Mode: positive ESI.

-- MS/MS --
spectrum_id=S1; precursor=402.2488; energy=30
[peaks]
59.061=429
88.112=999 "C5H14N+"
186.116=395
Assignment: Tentative composition C20H36NO7+. A better scan would help confirm this. Confidence 0.80. The spectrum may be mixed. Retention 2.5 min.

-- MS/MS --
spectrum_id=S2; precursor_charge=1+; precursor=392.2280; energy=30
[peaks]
78.102=337
88.112=999 "C5H14N+"
97.065=806 "C6H9O+"
99.044=510 "C5H7O2+"
101.059=422 "C5H9O2+"
113.060=491 "C6H9O2+"
118.039=363
123.082=347
149.024=840 "C8H5O3+"
233.049=319
304.018=320
338.840=313
Assignment: Tentative composition C18H34NO8+. Confidence 0.69. The spectrum may be mixed. Retention 2.4 min.

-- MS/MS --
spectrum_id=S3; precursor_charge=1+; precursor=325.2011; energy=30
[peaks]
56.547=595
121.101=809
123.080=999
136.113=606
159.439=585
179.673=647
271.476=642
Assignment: Tentative composition C18H29O5+. A better scan would help confirm this. Some main peaks are unassigned, so the spectrum may be mixed. The spectrum may be mixed. Retention 2.4 min.

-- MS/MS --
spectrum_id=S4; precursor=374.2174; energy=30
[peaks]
74.096=572 "C4H12N+"
88.112=999 "C5H14N+"
97.065=372 "C6H9O+"
118.064=338
123.080=356 "C8H11O+"
123.117=408 "C9H15+"
169.086=486 "C9H13O3+"
199.246=333
325.232=382
Assignment: Tentative composition C18H32NO7+. A better scan would help confirm this. Confidence 0.74. The spectrum may be mixed. Retention 2.4 min.

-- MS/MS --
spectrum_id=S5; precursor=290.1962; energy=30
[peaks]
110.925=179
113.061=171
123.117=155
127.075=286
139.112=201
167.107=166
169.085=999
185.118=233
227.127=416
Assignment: C14H28NO5+; most likely C14H24O5 as [M+NH4]+. No structure assigned. The spectrum may be mixed. Retention 2.4 min.

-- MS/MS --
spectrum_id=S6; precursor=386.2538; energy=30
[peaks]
75.903=226
88.112=999 "C5H14N+"
97.065=224 "C6H9O+"
336.091=250
Assignment: Tentative composition C20H36NO6+. A better scan would help confirm this. Confidence 0.69. The spectrum may be mixed. Retention 2.4 min.

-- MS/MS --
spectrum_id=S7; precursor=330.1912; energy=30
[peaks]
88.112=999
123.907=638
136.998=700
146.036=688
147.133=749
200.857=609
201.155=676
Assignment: Tentative composition C16H28NO6+. A better scan would help confirm this. Some main peaks are unassigned, so the spectrum may be mixed. The spectrum may be mixed. Retention 2.4 min.

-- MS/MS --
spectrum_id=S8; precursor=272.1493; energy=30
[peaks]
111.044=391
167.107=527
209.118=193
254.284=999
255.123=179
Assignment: Tentative composition C13H22NO5+. A better scan would help confirm this. The spectrum may be mixed. Retention 2.5 min.

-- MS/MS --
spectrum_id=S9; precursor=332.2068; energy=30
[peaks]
81.841=394
88.112=659 "C5H14N+"
155.342=504
169.086=999 "C9H13O3+"
198.600=478
Assignment: Tentative composition C16H30NO6+. A better scan would help confirm this. Confidence 0.78. Retention 2.4 min.

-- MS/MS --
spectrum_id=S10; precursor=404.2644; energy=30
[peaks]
72.086=363
88.112=999 "C5H14N+"
97.065=501 "C6H9O+"
99.043=587 "C5H7O2+"
123.081=427 "C8H11O+"
166.952=401
329.399=346
365.890=394
Assignment: Tentative composition C20H38NO7+. A better scan would help confirm this. Confidence 0.77. Retention 2.5 min.

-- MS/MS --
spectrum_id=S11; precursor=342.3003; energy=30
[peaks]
79.075=296
88.112=999 "C5H14N+"
89.930=320
173.010=266
342.300=410 "C20H40NO3+ precursor"
Assignment: The ion is C20H40NO3+. A better scan would help confirm this. Confidence 0.98. The spectrum may be mixed. Retention 2.4 min.

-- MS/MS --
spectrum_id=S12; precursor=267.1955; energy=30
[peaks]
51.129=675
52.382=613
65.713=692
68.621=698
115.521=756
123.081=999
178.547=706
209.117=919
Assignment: Tentative composition C16H27O3+. A better scan would help confirm this. Some main peaks are unassigned, so the spectrum may be mixed. The spectrum may be mixed. Retention 2.4 min.

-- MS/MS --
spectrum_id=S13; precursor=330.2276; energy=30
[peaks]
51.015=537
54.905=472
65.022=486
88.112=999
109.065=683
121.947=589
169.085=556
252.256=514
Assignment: Tentative composition C17H32NO5+. Some main peaks are unassigned, so the spectrum may be mixed. The spectrum may be mixed. Retention 2.5 min.

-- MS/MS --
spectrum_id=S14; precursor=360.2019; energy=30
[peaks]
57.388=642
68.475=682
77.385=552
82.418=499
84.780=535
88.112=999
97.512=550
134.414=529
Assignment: Tentative composition C17H30NO7+. A better scan would help confirm this. Some main peaks are unassigned, so the spectrum may be mixed. The spectrum may be mixed. Retention 2.5 min.

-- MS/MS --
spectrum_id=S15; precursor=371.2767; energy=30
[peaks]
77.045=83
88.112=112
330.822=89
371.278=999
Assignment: The ion is C19H40NaO5+. Another ion of the same compound would help confirm this. Retention 2.4 min.

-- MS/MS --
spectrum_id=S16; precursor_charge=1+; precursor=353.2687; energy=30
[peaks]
81.369=479
89.710=492
101.727=495
103.281=494
109.101=999 "C8H13+"
123.080=996 "C8H11O+"
Assignment: The ion is C21H37O4+. A better scan would help confirm this. Confidence 0.95. The spectrum may be mixed. Retention 2.4 min.

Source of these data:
Source: Caenorhabditis elegans
Mass spectrometer: Thermo Orbitrap ID-X Tribrid
Genotype: osm-8(dr170) mutant
Material: whole worms (day 1 adults)
Medium: NGM plates with OP50, 51 mM NaCl
Time: day 1 adult
Method: positive mode lipidomics, C18
This injection: sample source: C.Elegans tissue
Data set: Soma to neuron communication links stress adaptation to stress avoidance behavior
